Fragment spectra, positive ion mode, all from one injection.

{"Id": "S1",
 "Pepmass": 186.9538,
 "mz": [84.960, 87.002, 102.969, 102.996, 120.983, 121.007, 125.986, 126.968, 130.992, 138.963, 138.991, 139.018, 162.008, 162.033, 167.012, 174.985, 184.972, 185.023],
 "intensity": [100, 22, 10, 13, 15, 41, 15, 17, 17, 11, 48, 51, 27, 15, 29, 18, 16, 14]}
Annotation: Reads as calcium adduct ion (CaC8H3OS+). RT = 35 s

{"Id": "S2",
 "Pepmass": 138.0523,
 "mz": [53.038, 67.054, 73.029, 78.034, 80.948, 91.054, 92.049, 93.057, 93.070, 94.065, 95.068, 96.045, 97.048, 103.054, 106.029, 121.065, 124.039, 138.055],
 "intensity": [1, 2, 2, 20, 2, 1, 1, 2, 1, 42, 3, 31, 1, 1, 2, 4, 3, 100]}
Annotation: Best ion formula, uncertain: C7H8NO2+. A better scan would help confirm this. RT = 60 s.
Assigned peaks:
- 67.054 = C5H7+ (loss of C2HNO2)
- 78.034 = C5H4N+ (loss of C2H4O2)
- 94.065 = C6H8N+ (loss of CO2)
- 96.045 = C5H6NO+ (loss of C2H2O)
- 106.029 = C6H4NO+ (loss of CH4O)
- 124.039 = C6H6NO2+ (loss of CH2)
- 138.055 = precursor

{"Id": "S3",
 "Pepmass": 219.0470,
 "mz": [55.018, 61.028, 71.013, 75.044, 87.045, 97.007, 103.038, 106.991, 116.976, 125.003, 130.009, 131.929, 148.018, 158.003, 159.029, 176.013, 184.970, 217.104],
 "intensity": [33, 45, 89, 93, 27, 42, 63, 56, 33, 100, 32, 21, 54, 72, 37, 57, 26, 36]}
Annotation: Composition C8H11O7+; not identified further. A better scan would help confirm this. Much of the strong signal is not assigned to this ion. RT = 125 s

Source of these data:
Organism or sample type: Taonia atomaria
Instrument: LCMS q-TOF
Material: thallus surface
Extract: methanol surface dip (5 s)
Data set: Taonia atomaria intrathallE project LCMS pos
